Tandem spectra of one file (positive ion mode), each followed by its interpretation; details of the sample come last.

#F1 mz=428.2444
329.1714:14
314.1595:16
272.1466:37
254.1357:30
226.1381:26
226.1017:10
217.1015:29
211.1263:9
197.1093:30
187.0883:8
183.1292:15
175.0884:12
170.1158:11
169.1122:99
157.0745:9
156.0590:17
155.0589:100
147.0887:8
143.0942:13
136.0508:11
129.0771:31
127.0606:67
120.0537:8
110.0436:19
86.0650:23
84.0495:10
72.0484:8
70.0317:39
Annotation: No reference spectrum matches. No confident formula. Retention time: 80 s.

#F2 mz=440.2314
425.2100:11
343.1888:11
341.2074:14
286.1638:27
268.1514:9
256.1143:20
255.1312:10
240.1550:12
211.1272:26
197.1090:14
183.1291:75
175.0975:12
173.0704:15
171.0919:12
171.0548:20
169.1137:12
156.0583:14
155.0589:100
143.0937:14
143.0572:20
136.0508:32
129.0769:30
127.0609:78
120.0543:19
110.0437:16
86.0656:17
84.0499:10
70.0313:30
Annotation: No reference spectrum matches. No confident formula. Fragments with one fitting formula: 171.0919 C11H11N2+. Retention time: 81 s.

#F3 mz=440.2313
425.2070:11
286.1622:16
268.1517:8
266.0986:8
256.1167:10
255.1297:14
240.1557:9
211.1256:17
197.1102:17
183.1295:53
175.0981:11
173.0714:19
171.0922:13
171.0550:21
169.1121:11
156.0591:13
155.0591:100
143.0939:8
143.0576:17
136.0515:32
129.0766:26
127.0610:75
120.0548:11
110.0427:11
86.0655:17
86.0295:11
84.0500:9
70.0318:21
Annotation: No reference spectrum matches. No confident formula. Retention time: 84 s.

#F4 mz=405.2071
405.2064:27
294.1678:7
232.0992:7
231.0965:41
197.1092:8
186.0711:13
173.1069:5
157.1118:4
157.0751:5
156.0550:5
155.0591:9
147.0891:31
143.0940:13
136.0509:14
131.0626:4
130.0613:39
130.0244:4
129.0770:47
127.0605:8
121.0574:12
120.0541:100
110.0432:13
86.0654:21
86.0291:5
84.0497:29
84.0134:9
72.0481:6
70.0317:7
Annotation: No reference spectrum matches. No confident formula. Fragments with one fitting formula: 173.1069 C11H13N2+, 156.0550 C9H6N3+. Retention time: 86 s.

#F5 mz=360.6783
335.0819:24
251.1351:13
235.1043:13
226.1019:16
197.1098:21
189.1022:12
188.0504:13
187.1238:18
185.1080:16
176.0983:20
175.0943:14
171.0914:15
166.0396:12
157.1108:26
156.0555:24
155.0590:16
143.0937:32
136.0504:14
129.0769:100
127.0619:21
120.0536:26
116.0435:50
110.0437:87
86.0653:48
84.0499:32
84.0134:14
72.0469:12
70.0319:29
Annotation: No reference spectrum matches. No confident formula. Fragments with one fitting formula: 156.0555 C9H6N3+. Retention time: 89 s.

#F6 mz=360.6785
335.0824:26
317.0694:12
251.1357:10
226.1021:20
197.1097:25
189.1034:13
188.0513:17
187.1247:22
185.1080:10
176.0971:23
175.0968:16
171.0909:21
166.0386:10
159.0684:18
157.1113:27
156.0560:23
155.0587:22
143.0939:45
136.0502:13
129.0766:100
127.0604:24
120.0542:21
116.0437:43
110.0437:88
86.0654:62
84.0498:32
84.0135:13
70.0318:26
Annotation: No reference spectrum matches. No confident formula. Retention time: 91 s.

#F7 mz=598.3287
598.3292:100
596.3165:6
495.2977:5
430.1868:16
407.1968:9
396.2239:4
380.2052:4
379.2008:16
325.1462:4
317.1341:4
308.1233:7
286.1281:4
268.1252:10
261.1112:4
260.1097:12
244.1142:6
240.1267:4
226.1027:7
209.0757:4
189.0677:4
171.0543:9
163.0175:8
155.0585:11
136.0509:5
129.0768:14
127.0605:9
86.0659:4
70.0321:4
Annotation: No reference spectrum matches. No confident formula. Retention time: 94 s.

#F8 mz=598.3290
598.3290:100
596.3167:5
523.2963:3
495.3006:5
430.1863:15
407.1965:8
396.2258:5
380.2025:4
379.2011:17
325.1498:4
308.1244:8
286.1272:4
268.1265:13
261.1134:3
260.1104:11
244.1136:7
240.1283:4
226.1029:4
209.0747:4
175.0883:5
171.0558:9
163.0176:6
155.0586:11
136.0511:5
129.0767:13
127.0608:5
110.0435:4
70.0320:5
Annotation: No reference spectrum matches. No confident formula. Losses from the precursor: C2H5NO2 to 523.2963. Retention time: 96 s.

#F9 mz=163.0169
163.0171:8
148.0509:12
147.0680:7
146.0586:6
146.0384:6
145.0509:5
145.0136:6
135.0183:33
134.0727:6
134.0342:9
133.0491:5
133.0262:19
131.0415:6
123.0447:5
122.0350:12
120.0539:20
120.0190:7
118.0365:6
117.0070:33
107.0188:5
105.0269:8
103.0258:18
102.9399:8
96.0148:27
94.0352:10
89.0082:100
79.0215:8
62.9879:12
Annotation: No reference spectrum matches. No confident formula. Retention time: 102 s.

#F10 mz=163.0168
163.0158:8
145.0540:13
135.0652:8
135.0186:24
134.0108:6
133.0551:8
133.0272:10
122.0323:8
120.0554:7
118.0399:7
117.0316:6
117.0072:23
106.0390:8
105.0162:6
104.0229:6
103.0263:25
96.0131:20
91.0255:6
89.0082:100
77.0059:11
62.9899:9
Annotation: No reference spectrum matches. No confident formula. Retention time: 103 s.

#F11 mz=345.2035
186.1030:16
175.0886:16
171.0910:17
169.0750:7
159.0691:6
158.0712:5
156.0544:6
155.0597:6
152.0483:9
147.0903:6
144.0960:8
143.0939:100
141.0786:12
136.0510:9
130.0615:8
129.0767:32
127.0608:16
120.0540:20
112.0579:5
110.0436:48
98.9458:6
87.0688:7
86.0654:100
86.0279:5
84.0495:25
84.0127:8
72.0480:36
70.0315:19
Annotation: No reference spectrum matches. No confident formula. Fragments with one fitting formula: 171.0910 C11H11N2+, 158.0712 C9H8N3+. Retention time: 106 s.

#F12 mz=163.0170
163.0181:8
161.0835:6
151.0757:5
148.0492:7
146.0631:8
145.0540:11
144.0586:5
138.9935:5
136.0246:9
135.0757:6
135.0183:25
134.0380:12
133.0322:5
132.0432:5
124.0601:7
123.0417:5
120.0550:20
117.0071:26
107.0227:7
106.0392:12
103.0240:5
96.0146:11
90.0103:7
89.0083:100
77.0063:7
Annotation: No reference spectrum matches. No confident formula. Retention time: 106 s.

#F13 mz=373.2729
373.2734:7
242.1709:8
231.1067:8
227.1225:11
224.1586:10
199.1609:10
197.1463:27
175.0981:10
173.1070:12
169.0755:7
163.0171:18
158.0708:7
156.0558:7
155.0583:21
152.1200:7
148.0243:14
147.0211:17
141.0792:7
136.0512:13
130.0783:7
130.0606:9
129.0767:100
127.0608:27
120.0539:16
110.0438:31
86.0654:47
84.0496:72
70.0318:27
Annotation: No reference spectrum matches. No confident formula. Fragments with one fitting formula: 173.1070 C11H13N2+, 158.0708 C9H8N3+. Retention time: 109 s.

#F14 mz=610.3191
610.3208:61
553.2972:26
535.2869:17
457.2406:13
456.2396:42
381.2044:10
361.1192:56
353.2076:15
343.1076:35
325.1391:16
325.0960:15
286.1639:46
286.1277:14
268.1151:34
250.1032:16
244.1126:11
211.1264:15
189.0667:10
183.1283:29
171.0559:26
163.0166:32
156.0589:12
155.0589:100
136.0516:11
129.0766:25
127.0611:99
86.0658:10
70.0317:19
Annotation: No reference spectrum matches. No confident formula. Losses from the precursor: C2H5NO2 to 535.2869. Retention time: 112 s.

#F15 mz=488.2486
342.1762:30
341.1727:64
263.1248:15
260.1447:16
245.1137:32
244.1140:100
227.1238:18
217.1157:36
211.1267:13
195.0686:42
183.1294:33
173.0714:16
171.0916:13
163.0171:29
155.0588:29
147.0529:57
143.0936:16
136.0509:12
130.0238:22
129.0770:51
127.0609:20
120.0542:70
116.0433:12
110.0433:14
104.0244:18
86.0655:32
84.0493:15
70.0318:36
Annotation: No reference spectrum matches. No confident formula. Fragments with one fitting formula: 171.0916 C11H11N2+. Retention time: 115 s.

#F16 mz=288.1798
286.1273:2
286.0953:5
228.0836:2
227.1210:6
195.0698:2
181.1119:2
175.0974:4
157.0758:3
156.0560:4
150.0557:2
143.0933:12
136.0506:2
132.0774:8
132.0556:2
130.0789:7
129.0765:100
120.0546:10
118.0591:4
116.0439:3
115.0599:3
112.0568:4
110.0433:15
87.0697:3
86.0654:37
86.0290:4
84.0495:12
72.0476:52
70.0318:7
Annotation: Likely magnesium adduct ion: MgC13H28O5+. Estimated probability 0.64. Retention time: 116 s.

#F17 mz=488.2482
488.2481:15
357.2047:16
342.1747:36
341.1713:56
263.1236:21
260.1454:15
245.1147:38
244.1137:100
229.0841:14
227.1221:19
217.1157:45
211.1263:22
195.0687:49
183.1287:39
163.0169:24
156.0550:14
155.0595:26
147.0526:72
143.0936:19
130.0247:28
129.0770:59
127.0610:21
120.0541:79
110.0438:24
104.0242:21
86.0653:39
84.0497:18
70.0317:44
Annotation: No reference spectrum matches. No confident formula. Fragments with one fitting formula: 156.0550 C9H6N3+. Retention time: 116 s.

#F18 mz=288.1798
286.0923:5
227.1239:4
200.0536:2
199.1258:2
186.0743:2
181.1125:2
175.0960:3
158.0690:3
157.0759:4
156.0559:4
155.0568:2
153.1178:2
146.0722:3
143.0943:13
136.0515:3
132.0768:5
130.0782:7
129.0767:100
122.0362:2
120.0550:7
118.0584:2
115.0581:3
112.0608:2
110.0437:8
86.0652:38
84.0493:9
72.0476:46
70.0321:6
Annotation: Likely magnesium adduct ion: MgC13H28O5+. Estimated probability 0.64. Retention time: 117 s.

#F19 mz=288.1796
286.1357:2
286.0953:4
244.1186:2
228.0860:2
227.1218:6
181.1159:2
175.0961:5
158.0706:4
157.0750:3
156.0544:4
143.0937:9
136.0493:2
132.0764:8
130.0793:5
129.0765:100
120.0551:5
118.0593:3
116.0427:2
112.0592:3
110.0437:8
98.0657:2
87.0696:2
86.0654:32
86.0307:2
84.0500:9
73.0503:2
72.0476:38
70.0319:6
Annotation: Likely magnesium adduct ion: MgC13H28O5+. Estimated probability 0.64. Retention time: 119 s.

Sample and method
Organism: Paenibacillus
MS platform: impact HD
Study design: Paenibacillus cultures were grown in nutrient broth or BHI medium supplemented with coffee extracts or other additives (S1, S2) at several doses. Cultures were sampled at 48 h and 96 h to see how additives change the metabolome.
Treatment: coffee extract
Medium: Nutrient Broth
Time: 48 h
Material: bacterial culture extract
Title: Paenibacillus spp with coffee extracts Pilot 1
